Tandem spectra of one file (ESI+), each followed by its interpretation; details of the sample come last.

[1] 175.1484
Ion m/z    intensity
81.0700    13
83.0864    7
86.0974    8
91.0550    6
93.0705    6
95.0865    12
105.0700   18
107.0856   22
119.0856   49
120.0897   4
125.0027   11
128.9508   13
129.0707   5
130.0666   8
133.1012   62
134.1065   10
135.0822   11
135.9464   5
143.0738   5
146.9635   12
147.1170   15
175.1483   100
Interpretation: Mass differences fit C2H4 to 147.1170, C3H6 to 133.1012, C4H8 to 119.0856, C5H8 to 107.0856. By mass alone: 147.1170 C11H15+, 133.1012 C10H13+, 119.0856 C9H11+, 107.0856 C8H11+, 105.0700 C8H9+, 93.0705 C7H9+, 91.0550 C7H7+, 83.0864 C6H11+, 81.0700 C6H9+. Eluted at 4.1 min.

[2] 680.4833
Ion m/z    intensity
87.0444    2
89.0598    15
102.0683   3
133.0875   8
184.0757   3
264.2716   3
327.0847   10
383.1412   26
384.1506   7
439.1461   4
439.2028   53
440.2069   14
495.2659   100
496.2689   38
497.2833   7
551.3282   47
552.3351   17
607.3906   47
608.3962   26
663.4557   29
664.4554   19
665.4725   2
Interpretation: Likely Tris(2,4-di-tert-butylphenyl)phosphate, CC(C)(C)c1ccc(OP(=O)(Oc2ccc(C(C)(C)C)cc2C(C)(C)C)Oc2ccc(C(C)(C)C)cc2C(C)(C)C)c(C(C)(C)C)c1 (C42H63O4P, [M+NH4]+). Class: Organic phosphoric acids and derivatives. Eluted at 4.3 min.
Chance of each structure for C42H63O4P [M+NH4]+: Tris(2,4-di-tert-butylphenyl)phosphate, CC(C)(C)c1ccc(OP(=O)(Oc2ccc(C(C)(C)C)cc2C(C)(C)C)Oc2ccc(C(C)(C)C)cc2C(C)(C)C)c(C(C)(C)C)c1 0.85; other 0.15
Peak assignments: m/z 663.4557 C42H64O4P+ (loss of NH3); m/z 608.3962 C38H57O4P+•; m/z 607.3906 C38H56O4P+ (loss of C4H11N); m/z 552.3351 C34H49O4P+•; m/z 551.3282 C34H48O4P+; m/z 497.2833 C30H42O4P+; m/z 495.2659 C30H40O4P+; m/z 439.2028 C26H32O4P+; m/z 383.1412 C22H24O4P+

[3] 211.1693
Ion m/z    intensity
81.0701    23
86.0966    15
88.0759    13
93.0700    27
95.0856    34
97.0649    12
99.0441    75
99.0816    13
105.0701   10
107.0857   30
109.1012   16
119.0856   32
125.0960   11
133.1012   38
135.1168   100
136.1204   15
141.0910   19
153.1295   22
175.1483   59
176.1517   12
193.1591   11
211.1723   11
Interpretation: Mass differences fit H2O to 193.1591, 2 H2O to 175.1483. By mass alone: 109.1012 C8H13+, 107.0857 C8H11+, 97.0649 C6H9O+, 95.0856 C7H11+, 93.0700 C7H9+, 81.0701 C6H9+. Eluted at 4.1 min.

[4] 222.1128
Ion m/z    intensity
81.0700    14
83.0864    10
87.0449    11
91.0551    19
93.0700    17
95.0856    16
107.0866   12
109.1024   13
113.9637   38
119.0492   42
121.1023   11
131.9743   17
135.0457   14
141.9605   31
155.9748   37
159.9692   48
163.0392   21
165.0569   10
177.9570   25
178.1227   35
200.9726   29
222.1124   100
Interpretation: Ion formula probably C12H16NO3+. Eluted at 4.1 min.

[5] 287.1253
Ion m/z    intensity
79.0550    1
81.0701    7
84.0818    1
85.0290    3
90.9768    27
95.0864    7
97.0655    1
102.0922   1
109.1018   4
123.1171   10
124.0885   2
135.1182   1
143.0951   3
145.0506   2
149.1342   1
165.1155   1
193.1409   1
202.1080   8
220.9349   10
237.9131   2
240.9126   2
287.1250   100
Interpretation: Ion formula probably C15H20NaO4+. The call may need more than this one scan. Eluted at 4.1 min.

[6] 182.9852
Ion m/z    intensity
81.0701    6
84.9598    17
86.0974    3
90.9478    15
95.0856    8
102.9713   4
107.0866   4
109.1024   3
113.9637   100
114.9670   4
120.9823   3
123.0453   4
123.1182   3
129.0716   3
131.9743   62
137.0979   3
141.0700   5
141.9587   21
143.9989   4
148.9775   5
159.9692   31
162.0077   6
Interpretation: Reads as inorganic or metal-containing ion. Eluted at 4.1 min.

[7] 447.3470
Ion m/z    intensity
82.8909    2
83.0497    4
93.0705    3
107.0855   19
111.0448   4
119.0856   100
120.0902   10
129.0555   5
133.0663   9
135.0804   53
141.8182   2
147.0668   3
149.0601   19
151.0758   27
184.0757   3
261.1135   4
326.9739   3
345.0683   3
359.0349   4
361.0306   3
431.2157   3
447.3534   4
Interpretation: Ion formula probably C28H47O4+. Eluted at 4.3 min.
Peak assignments: m/z 151.0758 C9H11O2+; m/z 149.0601 C9H9O2+; m/z 135.0804 C9H11O+; m/z 129.0555 C6H9O3+; m/z 119.0856 C9H11+; m/z 111.0448 C6H7O2+; m/z 107.0855 C8H11+; m/z 83.0497 C5H7O+

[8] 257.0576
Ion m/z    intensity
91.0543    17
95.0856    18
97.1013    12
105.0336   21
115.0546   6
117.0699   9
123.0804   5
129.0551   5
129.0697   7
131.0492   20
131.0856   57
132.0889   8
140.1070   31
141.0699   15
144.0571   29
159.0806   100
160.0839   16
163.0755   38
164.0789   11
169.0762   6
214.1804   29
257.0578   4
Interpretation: Mass differences fit H3PO4 to 159.0806. By mass alone: 131.0856 C10H11+, 129.0697 C10H9+, 117.0699 C9H9+, 115.0546 C9H7+, 97.1013 C7H13+, 95.0856 C7H11+, 91.0543 C7H7+. Eluted at 4.2 min.

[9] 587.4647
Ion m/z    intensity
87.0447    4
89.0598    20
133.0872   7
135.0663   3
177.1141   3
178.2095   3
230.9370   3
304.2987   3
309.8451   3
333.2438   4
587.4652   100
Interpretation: Ion formula probably C35H64NaO5+. Eluted at 4.2 min.
Peak assignments: m/z 587.4652 precursor; m/z 333.2438 C21H33O3+; m/z 87.0447 C4H7O2+

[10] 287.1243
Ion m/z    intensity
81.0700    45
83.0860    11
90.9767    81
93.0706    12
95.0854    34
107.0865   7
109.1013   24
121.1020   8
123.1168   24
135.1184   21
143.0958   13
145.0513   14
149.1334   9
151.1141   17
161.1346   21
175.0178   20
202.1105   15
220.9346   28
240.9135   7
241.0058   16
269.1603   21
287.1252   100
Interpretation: Ion formula probably C15H20NaO4+. The call may need more than this one scan. Some main peaks are unassigned, so the spectrum may be mixed. Eluted at 4.4 min.

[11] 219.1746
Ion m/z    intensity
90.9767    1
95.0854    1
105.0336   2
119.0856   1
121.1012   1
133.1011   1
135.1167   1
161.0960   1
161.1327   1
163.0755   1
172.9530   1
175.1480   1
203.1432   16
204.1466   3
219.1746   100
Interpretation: Ion C15H23O+, likely [M+H]+ of C15H22O; structure open. Eluted at 4.2 min.
Chance of each structure for C15H22O [M+H]+: 3,5-Di-tert-butylbenzaldehyde, CC(C)(C)c1cc(C=O)cc(C(C)(C)C)c1 0.19; other 0.81
Peak assignments: m/z 219.1746 precursor; m/z 203.1432 C14H19O+ (loss of CH4); m/z 175.1480 C13H19+ (loss of C2H4O); m/z 161.1327 C12H17+ (loss of C3H6O); m/z 161.0960 C11H13O+ (loss of C4H10); m/z 133.1011 C10H13+ (loss of C5H10O); m/z 119.0856 C9H11+; m/z 105.0336 C7H5O+

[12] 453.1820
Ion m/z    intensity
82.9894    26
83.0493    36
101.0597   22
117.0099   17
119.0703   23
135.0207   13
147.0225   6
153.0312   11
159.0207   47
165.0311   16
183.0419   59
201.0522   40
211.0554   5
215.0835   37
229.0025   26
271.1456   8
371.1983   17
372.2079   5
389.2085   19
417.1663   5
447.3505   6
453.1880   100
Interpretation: By mass alone: 119.0703 C5H11O3+, 83.0493 C5H7O+. Eluted at 4.4 min.

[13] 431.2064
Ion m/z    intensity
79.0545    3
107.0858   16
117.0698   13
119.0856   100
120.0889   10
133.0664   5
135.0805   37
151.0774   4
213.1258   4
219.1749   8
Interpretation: Ion formula probably C24H31O7+. Eluted at 4.4 min.
Peak assignments: m/z 219.1749 C15H23O+; m/z 135.0805 C9H11O+; m/z 119.0856 C9H11+; m/z 117.0698 C9H9+; m/z 107.0858 C8H11+

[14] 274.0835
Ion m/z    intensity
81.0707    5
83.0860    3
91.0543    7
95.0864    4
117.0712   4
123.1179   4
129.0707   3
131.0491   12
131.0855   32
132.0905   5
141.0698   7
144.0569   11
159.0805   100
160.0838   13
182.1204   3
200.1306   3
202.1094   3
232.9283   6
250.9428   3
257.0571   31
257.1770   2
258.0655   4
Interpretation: Ion formula probably C11H17NO5P+. Eluted at 4.1 min.
Peak assignments: m/z 257.0571 C11H14O5P+ (loss of NH3); m/z 141.0698 C11H9+; m/z 131.0855 C10H11+; m/z 131.0491 C9H7O+; m/z 91.0543 C7H7+; m/z 81.0707 C6H9+

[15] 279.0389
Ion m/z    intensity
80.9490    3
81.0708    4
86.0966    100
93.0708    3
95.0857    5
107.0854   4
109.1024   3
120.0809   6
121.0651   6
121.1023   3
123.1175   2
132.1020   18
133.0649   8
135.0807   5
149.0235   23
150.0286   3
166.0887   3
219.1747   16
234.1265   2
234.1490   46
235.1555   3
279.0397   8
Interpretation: Unassigned. Eluted at 4.2 min.

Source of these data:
Listed for the study as a whole: Homo sapiens, Propionibacterium acnes
Acquired on: Q Exactive
Preparation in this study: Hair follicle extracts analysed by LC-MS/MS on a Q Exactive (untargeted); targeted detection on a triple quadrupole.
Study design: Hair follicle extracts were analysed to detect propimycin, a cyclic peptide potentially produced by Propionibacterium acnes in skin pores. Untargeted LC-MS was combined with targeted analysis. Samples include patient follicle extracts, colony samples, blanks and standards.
Sample metadata: material: hair follicle extract
Dataset: hair follicles propimycin detection
